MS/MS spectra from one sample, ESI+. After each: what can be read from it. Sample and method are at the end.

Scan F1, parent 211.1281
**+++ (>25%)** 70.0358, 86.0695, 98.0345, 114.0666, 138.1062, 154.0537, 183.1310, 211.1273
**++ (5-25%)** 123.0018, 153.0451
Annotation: By mass alone: 114.0666 C4H8N3O+, 98.0345 C3H4N3O+. Observed at 77 s.

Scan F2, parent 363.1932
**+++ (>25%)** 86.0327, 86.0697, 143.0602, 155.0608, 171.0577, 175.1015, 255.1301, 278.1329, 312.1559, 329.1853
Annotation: By mass alone: 155.0608 C10H7N2+, 143.0602 C9H7N2+. Observed at 64 s.

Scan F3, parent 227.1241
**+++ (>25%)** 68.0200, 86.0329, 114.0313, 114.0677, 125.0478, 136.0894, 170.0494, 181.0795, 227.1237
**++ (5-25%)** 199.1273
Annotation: No annotation. Observed at 127 s.

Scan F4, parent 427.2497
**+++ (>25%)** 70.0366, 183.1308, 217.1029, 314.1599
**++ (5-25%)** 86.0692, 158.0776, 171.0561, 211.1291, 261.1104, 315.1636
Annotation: Unknown. Observed at 90 s.

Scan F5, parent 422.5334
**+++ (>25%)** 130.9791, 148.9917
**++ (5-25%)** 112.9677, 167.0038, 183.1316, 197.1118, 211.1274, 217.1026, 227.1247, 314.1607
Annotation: Reads as inorganic or metal-containing ion. (p = 0.80). Observed at 116 s.

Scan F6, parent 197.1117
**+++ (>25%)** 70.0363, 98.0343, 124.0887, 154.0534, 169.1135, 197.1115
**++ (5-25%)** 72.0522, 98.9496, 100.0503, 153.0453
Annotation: By mass alone: 100.0503 C3H6N3O+. Observed at 86 s.

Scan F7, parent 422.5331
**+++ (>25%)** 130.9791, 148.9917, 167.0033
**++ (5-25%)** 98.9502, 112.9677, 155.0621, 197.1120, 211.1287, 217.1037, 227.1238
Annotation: Reads as inorganic or metal-containing ion. (p = 0.80). Observed at 122 s.

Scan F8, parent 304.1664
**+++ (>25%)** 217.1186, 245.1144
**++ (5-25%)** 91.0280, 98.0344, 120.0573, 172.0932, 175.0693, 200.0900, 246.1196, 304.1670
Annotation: Probably not a sample metabolite as such: magnesium adduct ion, MgC14H29O3Cl+. (p = 0.91). Observed at 68 s.

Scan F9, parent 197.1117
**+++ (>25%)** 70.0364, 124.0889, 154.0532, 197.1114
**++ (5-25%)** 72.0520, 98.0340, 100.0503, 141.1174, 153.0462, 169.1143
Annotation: By mass alone: 100.0503 C3H6N3O+. Observed at 91 s.

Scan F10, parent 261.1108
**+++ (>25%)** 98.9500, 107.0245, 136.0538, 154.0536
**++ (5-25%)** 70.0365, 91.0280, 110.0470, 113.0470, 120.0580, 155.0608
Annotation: By mass alone: 155.0608 C10H7N2+. Observed at 72 s.

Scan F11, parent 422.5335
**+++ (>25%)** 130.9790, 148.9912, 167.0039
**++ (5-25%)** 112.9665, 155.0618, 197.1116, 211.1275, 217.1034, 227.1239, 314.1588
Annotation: Reads as inorganic or metal-containing ion. (p = 0.80). Observed at 118 s.

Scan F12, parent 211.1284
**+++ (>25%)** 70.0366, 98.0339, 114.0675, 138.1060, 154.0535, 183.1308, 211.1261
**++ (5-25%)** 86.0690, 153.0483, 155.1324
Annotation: Not annotated. Observed at 81 s.

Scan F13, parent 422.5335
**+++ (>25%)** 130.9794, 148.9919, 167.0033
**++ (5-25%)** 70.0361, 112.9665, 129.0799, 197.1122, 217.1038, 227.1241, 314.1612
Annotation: Reads as inorganic or metal-containing ion. (p = 0.80). Observed at 85 s.

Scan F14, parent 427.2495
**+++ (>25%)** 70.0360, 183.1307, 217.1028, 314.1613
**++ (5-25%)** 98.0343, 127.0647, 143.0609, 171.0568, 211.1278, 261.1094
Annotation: By mass alone: 143.0609 C9H7N2+, 98.0343 C3H4N3O+. Observed at 87 s.

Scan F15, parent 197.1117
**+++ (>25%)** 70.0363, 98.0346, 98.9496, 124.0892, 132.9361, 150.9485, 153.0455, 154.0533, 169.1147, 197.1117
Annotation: No confident match or formula. Observed at 123 s.

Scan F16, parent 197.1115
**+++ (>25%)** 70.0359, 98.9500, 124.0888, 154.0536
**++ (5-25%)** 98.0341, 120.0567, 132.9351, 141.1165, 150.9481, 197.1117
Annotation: Not annotated. Observed at 65 s.

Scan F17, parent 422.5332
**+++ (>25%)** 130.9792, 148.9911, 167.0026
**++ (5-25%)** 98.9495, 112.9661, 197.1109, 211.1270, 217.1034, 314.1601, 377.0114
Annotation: Reads as inorganic or metal-containing ion. (p = 0.80). Observed at 121 s.

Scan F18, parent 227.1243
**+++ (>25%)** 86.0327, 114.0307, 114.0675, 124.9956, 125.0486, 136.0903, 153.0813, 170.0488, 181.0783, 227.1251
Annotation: Unassigned. Observed at 117 s.

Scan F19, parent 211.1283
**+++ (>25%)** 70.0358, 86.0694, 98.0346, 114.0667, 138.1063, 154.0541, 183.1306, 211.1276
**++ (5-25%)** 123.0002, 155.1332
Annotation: By mass alone: 98.0346 C3H4N3O+. Observed at 79 s.

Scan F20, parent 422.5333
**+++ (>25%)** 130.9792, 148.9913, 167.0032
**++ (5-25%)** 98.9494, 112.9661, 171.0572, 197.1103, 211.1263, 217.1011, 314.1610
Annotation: Reads as inorganic or metal-containing ion. (p = 0.80). Observed at 80 s.

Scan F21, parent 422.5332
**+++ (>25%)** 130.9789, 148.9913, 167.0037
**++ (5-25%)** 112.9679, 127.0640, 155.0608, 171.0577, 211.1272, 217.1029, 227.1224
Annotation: Reads as inorganic or metal-containing ion. This scan alone may not settle the call. (p = 0.78). Observed at 83 s.

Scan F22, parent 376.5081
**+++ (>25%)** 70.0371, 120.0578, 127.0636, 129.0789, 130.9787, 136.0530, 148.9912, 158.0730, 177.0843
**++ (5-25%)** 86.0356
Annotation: Reads as inorganic or metal-containing ion. This scan alone may not settle the call. (p = 0.75). Observed at 114 s.

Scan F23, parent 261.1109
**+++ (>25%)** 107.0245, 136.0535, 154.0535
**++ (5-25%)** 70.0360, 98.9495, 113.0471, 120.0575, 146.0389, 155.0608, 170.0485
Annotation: By mass alone: 155.0608 C10H7N2+. Observed at 88 s.

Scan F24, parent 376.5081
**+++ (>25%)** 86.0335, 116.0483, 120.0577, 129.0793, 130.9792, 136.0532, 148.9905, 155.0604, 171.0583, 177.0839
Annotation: Reads as inorganic or metal-containing ion. This scan alone may not settle the call. (p = 0.77). Observed at 117 s.

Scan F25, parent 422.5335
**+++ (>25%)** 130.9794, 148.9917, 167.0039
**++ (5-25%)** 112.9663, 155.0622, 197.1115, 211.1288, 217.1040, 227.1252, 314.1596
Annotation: Reads as inorganic or metal-containing ion. (p = 0.80). Observed at 87 s.

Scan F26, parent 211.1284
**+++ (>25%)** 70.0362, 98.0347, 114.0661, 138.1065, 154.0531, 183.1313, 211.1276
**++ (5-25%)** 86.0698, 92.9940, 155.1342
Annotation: By mass alone: 114.0661 C4H8N3O+, 98.0347 C3H4N3O+. Observed at 118 s.

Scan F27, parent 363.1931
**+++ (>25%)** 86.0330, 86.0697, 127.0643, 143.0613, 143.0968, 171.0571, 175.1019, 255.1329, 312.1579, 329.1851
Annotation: No confident match or formula. Observed at 69 s.

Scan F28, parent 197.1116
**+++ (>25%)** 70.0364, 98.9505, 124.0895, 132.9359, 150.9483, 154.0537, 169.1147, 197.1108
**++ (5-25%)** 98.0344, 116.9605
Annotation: No confident match or formula. Observed at 64 s.

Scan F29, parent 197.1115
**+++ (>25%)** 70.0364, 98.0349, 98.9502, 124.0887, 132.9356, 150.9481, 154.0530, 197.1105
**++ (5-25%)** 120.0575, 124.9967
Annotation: Unknown. Observed at 67 s.

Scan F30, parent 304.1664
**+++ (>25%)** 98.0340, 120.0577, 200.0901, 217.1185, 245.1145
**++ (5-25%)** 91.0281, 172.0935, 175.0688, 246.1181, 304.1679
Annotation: Probably not a sample metabolite as such: magnesium adduct ion, MgC14H29O3Cl+. (p = 0.91). Observed at 65 s.

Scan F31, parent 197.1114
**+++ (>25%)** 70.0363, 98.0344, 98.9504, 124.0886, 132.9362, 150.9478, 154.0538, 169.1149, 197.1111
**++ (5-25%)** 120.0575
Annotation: Unassigned. Observed at 68 s.

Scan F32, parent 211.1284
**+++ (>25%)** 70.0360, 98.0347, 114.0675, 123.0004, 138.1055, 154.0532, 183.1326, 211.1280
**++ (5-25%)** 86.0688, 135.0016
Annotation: Losses from the precursor: CO to 183.1326. By mass alone: 98.0347 C3H4N3O+. Observed at 120 s.

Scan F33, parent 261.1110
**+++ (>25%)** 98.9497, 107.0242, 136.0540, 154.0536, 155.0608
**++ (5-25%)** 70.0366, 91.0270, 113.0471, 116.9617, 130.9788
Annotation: By mass alone: 155.0608 C10H7N2+. Observed at 67 s.

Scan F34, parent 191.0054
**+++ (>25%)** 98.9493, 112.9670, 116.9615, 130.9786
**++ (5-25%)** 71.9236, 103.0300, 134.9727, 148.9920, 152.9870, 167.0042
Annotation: Reads as inorganic or metal-containing ion. (p = 0.80). Observed at 98 s.

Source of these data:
Organism: Bacillus sp.
Mass spectrometer: impact HD
Preparation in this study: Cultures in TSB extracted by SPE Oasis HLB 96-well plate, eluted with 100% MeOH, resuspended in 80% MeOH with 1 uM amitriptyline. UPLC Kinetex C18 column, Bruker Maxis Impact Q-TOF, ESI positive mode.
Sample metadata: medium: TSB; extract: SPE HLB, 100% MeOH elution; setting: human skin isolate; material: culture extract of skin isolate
Dataset: Human Skin Microbiome Isolates
Tags: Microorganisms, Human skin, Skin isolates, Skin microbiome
